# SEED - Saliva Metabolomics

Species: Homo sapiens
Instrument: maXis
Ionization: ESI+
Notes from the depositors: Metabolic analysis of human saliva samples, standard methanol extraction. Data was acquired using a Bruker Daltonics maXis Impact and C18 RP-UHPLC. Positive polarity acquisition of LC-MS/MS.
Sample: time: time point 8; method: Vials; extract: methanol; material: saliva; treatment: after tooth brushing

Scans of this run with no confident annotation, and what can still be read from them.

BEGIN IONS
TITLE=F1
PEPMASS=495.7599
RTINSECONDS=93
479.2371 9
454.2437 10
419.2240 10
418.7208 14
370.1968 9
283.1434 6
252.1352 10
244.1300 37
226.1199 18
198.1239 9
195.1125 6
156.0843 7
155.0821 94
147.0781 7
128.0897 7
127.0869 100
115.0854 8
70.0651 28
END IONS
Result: Fragments with one fitting formula: 70.0651 C4H8N+. Often a marker: 70.0651 (proline immonium); isomers are possible.

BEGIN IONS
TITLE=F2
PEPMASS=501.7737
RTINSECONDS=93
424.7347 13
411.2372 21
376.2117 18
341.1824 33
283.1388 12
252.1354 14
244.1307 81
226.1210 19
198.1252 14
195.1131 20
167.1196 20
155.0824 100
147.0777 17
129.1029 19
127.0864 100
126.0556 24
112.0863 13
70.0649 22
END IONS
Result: Fragments with one fitting formula: 129.1029 C6H13N2O+, 126.0556 C6H8NO2+, 112.0863 C5H10N3+, 70.0649 C4H8N+. Often a marker: 70.0649 (proline immonium); isomers are possible.

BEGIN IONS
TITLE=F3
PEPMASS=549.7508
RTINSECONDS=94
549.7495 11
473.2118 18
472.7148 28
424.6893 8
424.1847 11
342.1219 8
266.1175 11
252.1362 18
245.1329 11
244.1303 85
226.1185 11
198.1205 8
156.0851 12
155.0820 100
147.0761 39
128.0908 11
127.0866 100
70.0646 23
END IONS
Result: Fragments with one fitting formula: 155.0820 C7H11N2O2+, 147.0761 C5H11N2O3+, 70.0646 C4H8N+. Often a marker: 70.0646 (proline immonium); isomers are possible.

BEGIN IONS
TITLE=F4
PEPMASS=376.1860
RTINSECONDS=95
261.1225 8
255.1266 5
233.1265 16
232.9789 5
223.0531 5
214.1293 7
213.1243 100 C10H17N2O3+
195.1144 7 C10H15N2O2+
137.0778 7
136.0761 80 C8H10NO+
131.0008 7
119.0502 7 C8H7O+
116.0716 26 C5H10NO2+
110.0712 8 C5H8N3+
98.0597 6 C5H8NO+
84.0420 5
70.0651 16 C4H8N+
END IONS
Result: [M+H]+ of C19H25N3O5; probably Tyr-Pro-Pro, NC(Cc1ccc(O)cc1)C(=O)N1CCCC1C(=O)N1CCCC1C(=O)O or a near isomer. Likely class: Polypeptides.
Candidates for C19H25N3O5 [M+H]+, with the chance of each: Tyr-Pro-Pro, NC(Cc1ccc(O)cc1)C(=O)N1CCCC1C(=O)N1CCCC1C(=O)O, p=0.76; other, p=0.24

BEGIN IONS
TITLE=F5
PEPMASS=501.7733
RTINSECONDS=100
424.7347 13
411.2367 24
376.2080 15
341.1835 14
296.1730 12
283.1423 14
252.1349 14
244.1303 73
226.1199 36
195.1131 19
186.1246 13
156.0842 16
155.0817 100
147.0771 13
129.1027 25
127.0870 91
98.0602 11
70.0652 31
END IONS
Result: Fragments with one fitting formula: 129.1027 C6H13N2O+, 70.0652 C4H8N+. Often a marker: 70.0652 (proline immonium); isomers are possible.

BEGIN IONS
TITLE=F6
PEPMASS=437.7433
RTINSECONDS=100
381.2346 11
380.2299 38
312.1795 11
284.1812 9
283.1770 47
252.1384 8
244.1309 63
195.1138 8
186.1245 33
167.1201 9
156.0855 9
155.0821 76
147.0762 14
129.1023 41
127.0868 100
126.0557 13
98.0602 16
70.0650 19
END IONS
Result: Fragments with one fitting formula: 155.0821 C7H11N2O2+, 147.0762 C5H11N2O3+, 126.0557 C6H8NO2+, 70.0650 C4H8N+. Often a marker: 70.0650 (proline immonium); isomers are possible.

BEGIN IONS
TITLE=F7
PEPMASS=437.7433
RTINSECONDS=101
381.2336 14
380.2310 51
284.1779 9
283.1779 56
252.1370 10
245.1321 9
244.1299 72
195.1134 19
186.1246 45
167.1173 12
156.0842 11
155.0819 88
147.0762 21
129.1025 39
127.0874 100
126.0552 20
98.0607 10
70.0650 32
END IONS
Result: Fragments with one fitting formula: 147.0762 C5H11N2O3+, 127.0874 C6H11N2O+, 98.0607 C5H8NO+, 70.0650 C4H8N+. Often a marker: 70.0650 (proline immonium); isomers are possible.

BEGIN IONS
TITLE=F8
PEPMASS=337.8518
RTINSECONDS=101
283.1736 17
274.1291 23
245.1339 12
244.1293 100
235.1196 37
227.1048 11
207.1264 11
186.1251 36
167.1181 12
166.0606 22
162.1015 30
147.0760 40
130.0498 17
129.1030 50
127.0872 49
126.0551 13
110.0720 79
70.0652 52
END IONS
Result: Fragments with one fitting formula: 130.0498 C5H8NO3+, 129.1030 C6H13N2O+, 127.0872 C6H11N2O+, 70.0652 C4H8N+. Often a marker: 70.0652 (proline immonium); isomers are possible.

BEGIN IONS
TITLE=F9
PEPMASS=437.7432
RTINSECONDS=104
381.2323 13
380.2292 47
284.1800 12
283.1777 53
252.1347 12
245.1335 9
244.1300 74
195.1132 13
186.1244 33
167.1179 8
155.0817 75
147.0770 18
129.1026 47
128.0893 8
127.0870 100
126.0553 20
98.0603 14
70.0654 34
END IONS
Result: Fragments with one fitting formula: 147.0770 C5H11N2O3+, 127.0870 C6H11N2O+, 70.0654 C4H8N+. Often a marker: 70.0654 (proline immonium); isomers are possible.

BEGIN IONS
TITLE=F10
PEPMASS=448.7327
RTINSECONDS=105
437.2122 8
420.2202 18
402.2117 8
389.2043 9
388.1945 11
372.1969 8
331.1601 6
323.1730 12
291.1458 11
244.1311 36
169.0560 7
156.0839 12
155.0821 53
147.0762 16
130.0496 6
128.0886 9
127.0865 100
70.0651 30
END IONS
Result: Fragments with one fitting formula: 147.0762 C5H11N2O3+, 130.0496 C5H8NO3+, 70.0651 C4H8N+. Often a marker: 70.0651 (proline immonium); isomers are possible.

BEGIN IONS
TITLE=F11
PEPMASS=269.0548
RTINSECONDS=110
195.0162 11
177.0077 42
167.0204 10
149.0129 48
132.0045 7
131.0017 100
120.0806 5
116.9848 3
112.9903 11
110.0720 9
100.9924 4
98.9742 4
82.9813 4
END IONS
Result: Likely metal adduct ion.

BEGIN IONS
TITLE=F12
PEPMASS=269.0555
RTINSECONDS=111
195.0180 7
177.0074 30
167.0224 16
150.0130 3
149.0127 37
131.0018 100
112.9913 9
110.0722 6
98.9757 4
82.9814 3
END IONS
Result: Likely metal adduct ion.

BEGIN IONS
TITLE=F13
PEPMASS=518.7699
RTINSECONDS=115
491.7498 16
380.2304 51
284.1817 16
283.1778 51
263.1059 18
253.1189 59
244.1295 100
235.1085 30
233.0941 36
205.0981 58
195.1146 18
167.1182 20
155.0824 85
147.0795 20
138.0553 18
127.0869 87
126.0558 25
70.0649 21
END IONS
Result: Fragments with one fitting formula: 126.0558 C6H8NO2+, 70.0649 C4H8N+. Often a marker: 70.0649 (proline immonium); isomers are possible.

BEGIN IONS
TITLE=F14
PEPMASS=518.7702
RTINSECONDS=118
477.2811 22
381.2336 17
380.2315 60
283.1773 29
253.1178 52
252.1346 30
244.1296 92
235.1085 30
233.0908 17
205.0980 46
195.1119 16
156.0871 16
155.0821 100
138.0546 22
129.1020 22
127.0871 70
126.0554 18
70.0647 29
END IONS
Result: Fragments with one fitting formula: 127.0871 C6H11N2O+, 126.0554 C6H8NO2+, 70.0647 C4H8N+. Often a marker: 70.0647 (proline immonium); isomers are possible.

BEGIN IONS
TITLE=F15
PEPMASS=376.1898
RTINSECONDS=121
325.1612 6
297.1650 6
268.1414 10 C13H20N2O4+•
237.1331 7
233.1307 16
214.1285 13
213.1247 100 C10H17N2O3+
209.0969 9 C15H13O+
181.0983 8 C9H13N2O2+
173.0935 8 C7H13N2O3+
155.0826 5 C7H11N2O2+
137.0799 7
136.0764 75 C8H10NO+
127.0863 9 C6H11N2O+
116.0711 39 C5H10NO2+
115.0860 6 C5H11N2O+
112.0871 5 C5H10N3+
70.0652 24 C4H8N+
END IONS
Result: [M+H]+ of C19H25N3O5; probably Tyr-Pro-Pro, NC(Cc1ccc(O)cc1)C(=O)N1CCCC1C(=O)N1CCCC1C(=O)O or a near isomer. Likely class: Polypeptides.
Candidates for C19H25N3O5 [M+H]+, with the chance of each: Tyr-Pro-Pro, NC(Cc1ccc(O)cc1)C(=O)N1CCCC1C(=O)N1CCCC1C(=O)O, p=0.74; other, p=0.26

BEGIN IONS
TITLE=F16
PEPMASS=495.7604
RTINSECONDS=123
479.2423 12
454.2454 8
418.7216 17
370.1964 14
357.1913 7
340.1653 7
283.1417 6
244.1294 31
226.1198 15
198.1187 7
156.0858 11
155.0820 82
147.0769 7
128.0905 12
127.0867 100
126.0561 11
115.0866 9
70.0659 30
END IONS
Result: Fragments with one fitting formula: 155.0820 C7H11N2O2+, 147.0769 C5H11N2O3+, 126.0561 C6H8NO2+, 115.0866 C5H11N2O+, 70.0659 C4H8N+. Often a marker: 70.0659 (proline immonium); isomers are possible.

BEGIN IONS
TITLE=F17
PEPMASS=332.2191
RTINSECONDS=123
294.1600 6
254.1612 7
227.1796 6
199.1807 56 C11H23N2O+
197.1033 6
195.1126 15
173.0931 7 C7H13N2O3+
155.0816 11 C7H11N2O2+
149.0592 15 C9H9O2+
147.0784 6
140.0803 6
127.0856 15
112.0886 12
110.0705 16
97.0732 5
87.0998 10
86.0968 100 C5H12N+
END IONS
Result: C15H30N3O5+; most likely C15H29N3O5 as [M+H]+. No structure assigned. This scan alone may not settle the call.

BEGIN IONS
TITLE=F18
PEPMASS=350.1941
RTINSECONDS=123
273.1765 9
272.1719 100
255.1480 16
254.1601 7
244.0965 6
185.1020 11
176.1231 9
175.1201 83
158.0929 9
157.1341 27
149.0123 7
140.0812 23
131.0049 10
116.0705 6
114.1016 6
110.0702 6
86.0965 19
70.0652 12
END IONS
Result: Fragments with one fitting formula: 157.1341 C8H17N2O+, 116.0705 C5H10NO2+, 86.0965 C5H12N+, 70.0652 C4H8N+. Often a marker: 86.0965 (leucine or isoleucine immonium); isomers are possible.

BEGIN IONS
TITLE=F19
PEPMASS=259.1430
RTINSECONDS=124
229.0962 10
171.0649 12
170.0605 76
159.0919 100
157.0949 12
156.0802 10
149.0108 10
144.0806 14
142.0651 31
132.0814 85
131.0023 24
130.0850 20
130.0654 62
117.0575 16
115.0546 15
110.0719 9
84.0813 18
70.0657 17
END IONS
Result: Fragments with one fitting formula: 159.0919 C10H11N2+, 156.0802 C11H10N+, 144.0806 C10H10N+, 142.0651 C10H8N+, 132.0814 C9H10N+, 130.0654 C9H8N+, 115.0546 C9H7+, 84.0813 C5H10N+, 70.0657 C4H8N+. Often a marker: 159.0919 (tryptophan immonium), 130.0654 (indole methylene), 84.0813 (lysine or pipecolate immonium); isomers are possible. Ranked ion formulas (unconfirmed): C15H19N2O2+ (67% of fragment height).

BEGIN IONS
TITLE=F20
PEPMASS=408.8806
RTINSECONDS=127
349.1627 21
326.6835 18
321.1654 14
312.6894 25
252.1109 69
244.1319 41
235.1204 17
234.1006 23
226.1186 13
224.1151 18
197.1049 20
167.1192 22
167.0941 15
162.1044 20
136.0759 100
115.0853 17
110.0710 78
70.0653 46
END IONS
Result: Fragments with one fitting formula: 167.1192 C9H15N2O+, 110.0710 C5H8N3+, 70.0653 C4H8N+. Often a marker: 110.0710 (histidine immonium), 70.0653 (proline immonium); isomers are possible.

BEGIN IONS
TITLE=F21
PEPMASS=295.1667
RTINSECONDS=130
228.1217 4
192.0773 4
182.0812 25 C9H12NO3+
166.0590 8
165.0556 51 C9H9O3+
155.0873 3
147.0449 10 C9H7O2+
137.0784 5
136.0761 100 C8H10NO+
131.0022 3
129.1023 6 C6H13N2O+
123.0442 16 C7H7O2+
119.0491 13 C8H7O+
110.0711 23
87.1015 7
86.0960 85 C5H12N+
84.0799 5
70.0649 7 C4H8N+
END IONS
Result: Tentatively H-Leu-Tyr-OH, CC(C)CC(N)C(=O)NC(Cc1ccc(O)cc1)C(=O)O or a related isomer (C15H22N2O4, [M+H]+). Likely class: Carboxylic acids and derivatives.
Candidates for C15H22N2O4 [M+H]+, with the chance of each: H-Leu-Tyr-OH, CC(C)CC(N)C(=O)NC(Cc1ccc(O)cc1)C(=O)O, p=0.57; Ile-Tyr, CCC(C)C(N)C(=O)NC(Cc1ccc(O)cc1)C(=O)O, p=0.09; other, p=0.34

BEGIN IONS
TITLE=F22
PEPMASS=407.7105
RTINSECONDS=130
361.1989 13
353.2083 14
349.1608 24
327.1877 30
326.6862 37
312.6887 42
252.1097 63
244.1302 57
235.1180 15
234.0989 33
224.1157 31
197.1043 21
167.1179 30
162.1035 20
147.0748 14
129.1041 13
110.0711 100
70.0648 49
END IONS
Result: Fragments with one fitting formula: 110.0711 C5H8N3+, 70.0648 C4H8N+. Often a marker: 110.0711 (histidine immonium), 70.0648 (proline immonium); isomers are possible.

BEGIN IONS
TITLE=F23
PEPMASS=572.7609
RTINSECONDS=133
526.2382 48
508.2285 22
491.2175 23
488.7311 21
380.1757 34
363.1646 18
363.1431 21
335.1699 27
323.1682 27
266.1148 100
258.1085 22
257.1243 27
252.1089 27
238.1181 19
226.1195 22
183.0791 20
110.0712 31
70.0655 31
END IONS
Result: Fragments with one fitting formula: 110.0712 C5H8N3+, 70.0655 C4H8N+. Often a marker: 110.0712 (histidine immonium), 70.0655 (proline immonium); isomers are possible.

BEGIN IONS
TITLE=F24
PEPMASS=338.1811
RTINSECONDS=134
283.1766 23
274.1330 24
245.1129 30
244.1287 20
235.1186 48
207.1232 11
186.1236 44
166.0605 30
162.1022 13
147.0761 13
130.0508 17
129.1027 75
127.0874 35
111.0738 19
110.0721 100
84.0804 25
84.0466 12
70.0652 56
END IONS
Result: Fragments with one fitting formula: 162.1022 C9H12N3+, 147.0761 C5H11N2O3+, 130.0508 C5H8NO3+, 129.1027 C6H13N2O+, 127.0874 C6H11N2O+, 84.0804 C5H10N+, 70.0652 C4H8N+. Often a marker: 84.0804 (lysine or pipecolate immonium), 70.0652 (proline immonium); isomers are possible.

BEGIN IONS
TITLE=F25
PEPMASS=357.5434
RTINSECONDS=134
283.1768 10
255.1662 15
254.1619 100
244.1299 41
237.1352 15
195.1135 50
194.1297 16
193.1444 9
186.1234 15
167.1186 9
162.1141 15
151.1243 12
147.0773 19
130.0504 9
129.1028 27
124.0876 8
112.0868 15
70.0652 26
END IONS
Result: Fragments with one fitting formula: 151.1243 C9H15N2+, 130.0504 C5H8NO3+, 129.1028 C6H13N2O+, 112.0868 C5H10N3+, 70.0652 C4H8N+. Often a marker: 70.0652 (proline immonium); isomers are possible.
